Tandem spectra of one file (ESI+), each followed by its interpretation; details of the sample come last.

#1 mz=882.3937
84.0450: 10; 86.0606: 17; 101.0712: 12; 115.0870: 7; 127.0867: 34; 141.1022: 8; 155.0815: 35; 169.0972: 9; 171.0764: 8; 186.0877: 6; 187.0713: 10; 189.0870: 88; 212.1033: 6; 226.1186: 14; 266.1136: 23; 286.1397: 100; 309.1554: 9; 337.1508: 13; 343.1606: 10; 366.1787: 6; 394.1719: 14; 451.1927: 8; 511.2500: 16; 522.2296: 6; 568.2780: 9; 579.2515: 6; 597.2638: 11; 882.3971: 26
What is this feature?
Tentative composition C36H56N11O15+. (p = 0.59). RT 2.1 min.
Peak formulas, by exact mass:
84.0450 C4H6NO+
86.0606 C4H8NO+
101.0712 C4H9N2O+
115.0870 C5H11N2O+
127.0867 C6H11N2O+
141.1022 C7H13N2O+
155.0815 C7H11N2O2+
169.0972 C8H13N2O2+
171.0764 C7H11N2O3+
186.0877 C7H12N3O3+
187.0713 C7H11N2O4+
189.0870 C7H13N2O4+
212.1033 C9H14N3O3+
226.1186 C10H16N3O3+
882.3971 C36H56N11O15+ precursor

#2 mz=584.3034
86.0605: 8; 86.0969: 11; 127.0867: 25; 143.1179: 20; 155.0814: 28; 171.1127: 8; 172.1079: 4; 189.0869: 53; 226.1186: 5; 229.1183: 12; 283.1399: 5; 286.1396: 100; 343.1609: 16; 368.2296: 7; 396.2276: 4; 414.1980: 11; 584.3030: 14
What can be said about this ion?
Tentative composition C25H42N7O9+. (p = 0.70). RT 2.3 min.
Peak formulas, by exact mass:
86.0605 C4H8NO+
86.0969 C5H12N+
127.0867 C6H11N2O+
143.1179 C7H15N2O+
155.0814 C7H11N2O2+
171.1127 C8H15N2O2+
172.1079 C7H14N3O2+
189.0869 C7H13N2O4+
226.1186 C10H16N3O3+
229.1183 C10H17N2O4+
343.1609 C14H23N4O6+
396.2276 C23H30N3O3+ (loss of C2H12N4O6)
414.1980 C17H28N5O7+ (loss of C8H14N2O2)
584.3030 C25H42N7O9+ precursor

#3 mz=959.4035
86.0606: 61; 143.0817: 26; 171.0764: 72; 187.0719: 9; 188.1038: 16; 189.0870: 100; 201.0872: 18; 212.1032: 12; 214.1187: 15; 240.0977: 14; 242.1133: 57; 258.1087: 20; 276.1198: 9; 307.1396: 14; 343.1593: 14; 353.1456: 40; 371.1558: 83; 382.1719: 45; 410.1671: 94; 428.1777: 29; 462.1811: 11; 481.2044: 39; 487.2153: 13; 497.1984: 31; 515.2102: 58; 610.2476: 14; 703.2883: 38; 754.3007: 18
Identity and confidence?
Small ions: 171.0764 C7H11N2O3+, 143.0817 C6H11N2O2+, 86.0606 C4H8NO+. No formula scored well. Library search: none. RT 2.3 min.

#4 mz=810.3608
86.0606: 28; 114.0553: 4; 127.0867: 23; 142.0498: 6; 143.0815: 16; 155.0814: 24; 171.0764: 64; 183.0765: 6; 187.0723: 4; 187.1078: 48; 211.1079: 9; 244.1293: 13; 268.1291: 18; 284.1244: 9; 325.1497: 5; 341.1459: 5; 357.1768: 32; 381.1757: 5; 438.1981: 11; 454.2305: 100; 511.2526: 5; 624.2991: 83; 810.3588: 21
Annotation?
C34H52N9O14+; most likely C34H51N9O14 as [M+H]+. No structure assigned. (p = 0.75). RT 2.3 min.
Peak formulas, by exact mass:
86.0606 C4H8NO+
114.0553 C5H8NO2+
127.0867 C6H11N2O+
142.0498 C6H8NO3+
143.0815 C6H11N2O2+
155.0814 C7H11N2O2+
171.0764 C7H11N2O3+
183.0765 C8H11N2O3+
187.1078 C8H15N2O3+
211.1079 C10H15N2O3+
810.3588 C34H52N9O14+ precursor
Chance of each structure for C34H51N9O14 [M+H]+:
CC(NC(=O)C1CCCN1C(=O)CNC(=O)C1CC(O)CN1C(=O)C1CCCN1C(=O)CNC(=O)C1CC(O)CN1C(=O)C(CCC(=O)O)NC(=O)CN)C(=O)O (in silico) 14%
none of these 86%

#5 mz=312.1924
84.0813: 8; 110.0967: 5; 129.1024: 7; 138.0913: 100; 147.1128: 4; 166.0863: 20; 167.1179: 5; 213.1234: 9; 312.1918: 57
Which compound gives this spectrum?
Tentative composition C15H26N3O4+. (p = 0.58). RT 2.0 min.
Peak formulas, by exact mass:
84.0813 C5H10N+
110.0967 C7H12N+
129.1024 C6H13N2O+ (loss of C9H13NO3)
138.0913 C8H12NO+ (loss of C7H14N2O3)
147.1128 C6H15N2O2+ (loss of C9H11NO2)
166.0863 C9H12NO2+ (loss of C6H14N2O2)
167.1179 C9H15N2O+ (loss of C6H11NO3)
213.1234 C10H17N2O3+ (loss of C5H9NO)
312.1918 C15H26N3O4+ precursor
Chance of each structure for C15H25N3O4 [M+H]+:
NCCCCC(NC(=O)C1CCCN1C(=O)C1CC1)C(=O)O (in silico) 12%
none of these 88%

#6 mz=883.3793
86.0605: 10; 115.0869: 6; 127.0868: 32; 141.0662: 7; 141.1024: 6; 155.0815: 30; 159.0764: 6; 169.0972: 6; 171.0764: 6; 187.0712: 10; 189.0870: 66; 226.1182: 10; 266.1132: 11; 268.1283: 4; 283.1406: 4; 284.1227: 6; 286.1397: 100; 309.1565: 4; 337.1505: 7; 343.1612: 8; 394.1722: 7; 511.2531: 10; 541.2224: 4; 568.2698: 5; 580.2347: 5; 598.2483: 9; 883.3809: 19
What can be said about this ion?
C36H55N10O16+; most likely C36H54N10O16 as [M+H]+. No structure assigned. (p = 0.77). RT 2.2 min.
Peak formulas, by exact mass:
86.0605 C4H8NO+
115.0869 C5H11N2O+
127.0868 C6H11N2O+
141.0662 C6H9N2O2+
141.1024 C7H13N2O+
155.0815 C7H11N2O2+
159.0764 C6H11N2O3+
169.0972 C8H13N2O2+
171.0764 C7H11N2O3+
187.0712 C7H11N2O4+
189.0870 C7H13N2O4+
226.1182 C10H16N3O3+
266.1132 C12H16N3O4+
268.1283 C12H18N3O4+
883.3809 C36H55N10O16+ precursor

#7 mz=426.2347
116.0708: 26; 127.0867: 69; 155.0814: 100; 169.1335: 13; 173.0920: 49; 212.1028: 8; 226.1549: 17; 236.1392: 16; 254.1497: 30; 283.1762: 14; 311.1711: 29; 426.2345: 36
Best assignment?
[M+H]+ of C19H31N5O6; probably CC(C)C(NC(=O)C1CCCN1C(=O)CN)C(=O)NCC(=O)N1CCCC1C(=O)O or a near isomer. Likely class: Polypeptides. (p = 0.74). RT 2.2 min.
Peak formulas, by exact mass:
116.0708 C5H10NO2+
127.0867 C6H11N2O+
155.0814 C7H11N2O2+
169.1335 C9H17N2O+
173.0920 C7H13N2O3+
212.1028 C9H14N3O3+
226.1549 C11H20N3O2+
236.1392 C12H18N3O2+ (loss of C7H14N2O4)
254.1497 C12H20N3O3+ (loss of C7H12N2O3)
283.1762 C13H23N4O3+ (loss of C6H9NO3)
311.1711 C14H23N4O4+ (loss of C5H9NO2)
426.2345 C19H32N5O6+ precursor
Chance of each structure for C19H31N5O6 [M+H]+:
CC(C)C(NC(=O)C1CCCN1C(=O)CN)C(=O)NCC(=O)N1CCCC1C(=O)O 74%
none of these 26%

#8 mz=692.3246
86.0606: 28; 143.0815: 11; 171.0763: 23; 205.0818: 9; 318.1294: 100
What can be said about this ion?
Small ions: 171.0763 C7H11N2O3+, 143.0815 C6H11N2O2+, 86.0606 C4H8NO+. No formula scored well. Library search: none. RT 2.3 min.

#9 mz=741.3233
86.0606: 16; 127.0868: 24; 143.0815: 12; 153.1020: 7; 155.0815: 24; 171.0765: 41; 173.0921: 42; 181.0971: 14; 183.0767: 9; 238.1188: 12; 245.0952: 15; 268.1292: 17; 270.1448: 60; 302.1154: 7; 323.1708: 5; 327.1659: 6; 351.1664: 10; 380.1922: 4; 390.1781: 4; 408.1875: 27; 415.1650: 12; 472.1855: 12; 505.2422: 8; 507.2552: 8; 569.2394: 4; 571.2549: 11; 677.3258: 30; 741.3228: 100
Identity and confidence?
Tentative composition C31H49N8O11S+. (p = 0.59). RT 2.2 min.
Peak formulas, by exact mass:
86.0606 C4H8NO+
127.0868 C6H11N2O+
143.0815 C6H11N2O2+
153.1020 C8H13N2O+
155.0815 C7H11N2O2+
171.0765 C7H11N2O3+
173.0921 C7H13N2O3+
238.1188 C11H16N3O3+
741.3228 C31H49N8O11S+ precursor

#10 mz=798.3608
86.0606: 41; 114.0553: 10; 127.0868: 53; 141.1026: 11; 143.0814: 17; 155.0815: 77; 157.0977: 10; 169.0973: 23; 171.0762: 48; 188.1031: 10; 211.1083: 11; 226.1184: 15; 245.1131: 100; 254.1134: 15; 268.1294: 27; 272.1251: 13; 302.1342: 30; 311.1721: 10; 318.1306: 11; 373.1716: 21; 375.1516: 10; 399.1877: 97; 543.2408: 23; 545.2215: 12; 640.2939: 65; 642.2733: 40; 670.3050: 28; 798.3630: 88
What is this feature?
Small ions: 171.0762 C7H11N2O3+, 143.0814 C6H11N2O2+, 141.1026 C7H13N2O+, 127.0868 C6H11N2O+, 114.0553 C5H8NO2+, 86.0606 C4H8NO+. No formula scored well. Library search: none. RT 2.3 min.

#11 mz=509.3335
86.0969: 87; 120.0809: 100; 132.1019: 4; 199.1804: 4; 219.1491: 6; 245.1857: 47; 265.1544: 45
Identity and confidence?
[M+NH4]+ of C26H41N3O6; a weak lead is CCCCC(NC(=O)C(CC(C)C)NC(=O)C(Cc1ccccc1)NC(=O)OC(C)(C)C)C(=O)O or something close to it. (p = 0.50). RT 2.3 min.
Peak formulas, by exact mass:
86.0969 C5H12N+
120.0809 C8H10N+
132.1019 C6H14NO2+
199.1804 C11H23N2O+
219.1491 C13H19N2O+
245.1857 C12H25N2O3+
265.1544 C14H21N2O3+

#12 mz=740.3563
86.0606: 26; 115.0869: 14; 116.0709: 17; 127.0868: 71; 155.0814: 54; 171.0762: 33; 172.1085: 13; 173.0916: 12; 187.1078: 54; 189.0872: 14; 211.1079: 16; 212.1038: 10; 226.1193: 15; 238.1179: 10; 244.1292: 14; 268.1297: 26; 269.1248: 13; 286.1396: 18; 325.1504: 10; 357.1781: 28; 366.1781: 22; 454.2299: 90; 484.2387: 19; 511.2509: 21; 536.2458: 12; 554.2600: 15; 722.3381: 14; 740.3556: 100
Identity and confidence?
Small ions: 173.0916 C7H13N2O3+, 171.0762 C7H11N2O3+, 127.0868 C6H11N2O+, 116.0709 C5H10NO2+, 115.0869 C5H11N2O+, 86.0606 C4H8NO+. Candidate ion formulas, none certain: C30H54N5O16+, score 0.10. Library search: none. RT 2.1 min.

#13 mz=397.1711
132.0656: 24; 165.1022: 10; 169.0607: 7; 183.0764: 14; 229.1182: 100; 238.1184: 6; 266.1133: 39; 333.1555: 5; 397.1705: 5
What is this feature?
Small ions: 169.0607 C7H9N2O3+, 132.0656 C5H10NO3+. Candidate ion formulas, none certain: C17H25N4O7+, score 0.39. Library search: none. RT 2.2 min.

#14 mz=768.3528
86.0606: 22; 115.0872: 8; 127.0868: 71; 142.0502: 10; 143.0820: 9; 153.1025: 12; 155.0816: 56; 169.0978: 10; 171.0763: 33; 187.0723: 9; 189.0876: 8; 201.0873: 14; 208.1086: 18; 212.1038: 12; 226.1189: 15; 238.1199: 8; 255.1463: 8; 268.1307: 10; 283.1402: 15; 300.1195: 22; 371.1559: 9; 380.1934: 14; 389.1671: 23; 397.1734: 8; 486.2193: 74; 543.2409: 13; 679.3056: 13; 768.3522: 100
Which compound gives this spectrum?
Small ions: 171.0763 C7H11N2O3+, 155.0816 C7H11N2O2+, 153.1025 C8H13N2O+, 142.0502 C6H8NO3+, 127.0868 C6H11N2O+, 115.0872 C5H11N2O+, 86.0606 C4H8NO+. No formula scored well. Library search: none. RT 2.1 min.

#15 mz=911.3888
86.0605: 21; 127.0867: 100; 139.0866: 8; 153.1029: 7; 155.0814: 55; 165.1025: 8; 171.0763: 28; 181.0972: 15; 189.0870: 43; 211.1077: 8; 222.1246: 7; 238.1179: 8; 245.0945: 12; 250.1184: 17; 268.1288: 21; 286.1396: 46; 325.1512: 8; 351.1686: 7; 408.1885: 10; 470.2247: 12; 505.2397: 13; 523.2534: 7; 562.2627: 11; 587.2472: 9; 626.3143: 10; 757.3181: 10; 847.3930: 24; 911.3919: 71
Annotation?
Small ions: 171.0763 C7H11N2O3+, 165.1025 C9H13N2O+, 153.1029 C8H13N2O+, 127.0867 C6H11N2O+, 86.0605 C4H8NO+. No formula scored well. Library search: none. RT 2.2 min.

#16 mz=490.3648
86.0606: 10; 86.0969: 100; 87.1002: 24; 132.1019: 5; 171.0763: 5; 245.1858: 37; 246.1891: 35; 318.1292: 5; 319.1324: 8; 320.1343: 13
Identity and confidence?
Small ions: 86.0969 C5H12N+, 86.0606 C4H8NO+. No formula scored well. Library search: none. RT 2.3 min.

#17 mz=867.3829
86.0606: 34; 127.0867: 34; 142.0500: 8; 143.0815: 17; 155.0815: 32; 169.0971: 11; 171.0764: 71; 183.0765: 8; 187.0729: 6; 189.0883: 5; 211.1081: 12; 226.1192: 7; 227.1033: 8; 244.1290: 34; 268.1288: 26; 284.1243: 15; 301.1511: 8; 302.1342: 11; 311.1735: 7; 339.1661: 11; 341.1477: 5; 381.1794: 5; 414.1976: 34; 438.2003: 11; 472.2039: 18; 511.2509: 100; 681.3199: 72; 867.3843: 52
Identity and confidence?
Tentative composition C36H55N10O15+. (p = 0.54). RT 2.2 min.
Peak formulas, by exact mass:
86.0606 C4H8NO+
127.0867 C6H11N2O+
142.0500 C6H8NO3+
143.0815 C6H11N2O2+
155.0815 C7H11N2O2+
169.0971 C8H13N2O2+
171.0764 C7H11N2O3+
183.0765 C8H11N2O3+
187.0729 C8H7N6+
189.0883 C8H9N6+
211.1081 C10H15N2O3+
226.1192 C10H16N3O3+
244.1290 C10H18N3O4+
268.1288 C12H18N3O4+
302.1342 C12H20N3O6+
311.1735 C15H19N8+
867.3843 C36H55N10O15+ precursor

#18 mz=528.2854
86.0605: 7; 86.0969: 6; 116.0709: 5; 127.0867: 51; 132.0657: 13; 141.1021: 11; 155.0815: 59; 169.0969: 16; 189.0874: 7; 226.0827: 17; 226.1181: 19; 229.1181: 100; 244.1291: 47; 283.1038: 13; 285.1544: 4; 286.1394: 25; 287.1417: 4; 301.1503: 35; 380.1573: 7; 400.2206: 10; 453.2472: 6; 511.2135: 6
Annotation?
Small ions: 132.0657 C5H10NO3+, 86.0969 C5H12N+, 86.0605 C4H8NO+. No formula scored well. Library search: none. RT 2.1 min.

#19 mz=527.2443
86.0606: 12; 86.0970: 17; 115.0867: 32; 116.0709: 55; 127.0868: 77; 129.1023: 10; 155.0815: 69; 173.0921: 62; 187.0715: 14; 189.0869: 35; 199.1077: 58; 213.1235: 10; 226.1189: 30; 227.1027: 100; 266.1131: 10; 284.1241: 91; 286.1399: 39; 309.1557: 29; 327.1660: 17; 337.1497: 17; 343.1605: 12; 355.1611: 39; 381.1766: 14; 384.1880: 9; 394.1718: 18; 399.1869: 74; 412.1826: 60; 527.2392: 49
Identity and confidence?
Small ions: 173.0921 C7H13N2O3+, 127.0868 C6H11N2O+, 116.0709 C5H10NO2+, 115.0867 C5H11N2O+, 86.0970 C5H12N+, 86.0606 C4H8NO+. Candidate ion formulas, none certain: C21H39N2O13+, score 0.42. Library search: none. RT 2.0 min.

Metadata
Organism: Alteromonas
Instrument: Q Exactive
Extract: PPL SPE, acidified to pH 2
Method: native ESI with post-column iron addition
Genotype: wild type
Medium: iron-free medium
Study: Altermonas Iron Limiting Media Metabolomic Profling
Tags: Altermonas, Petrobactin, Siderophores, Metabolomics
Accession: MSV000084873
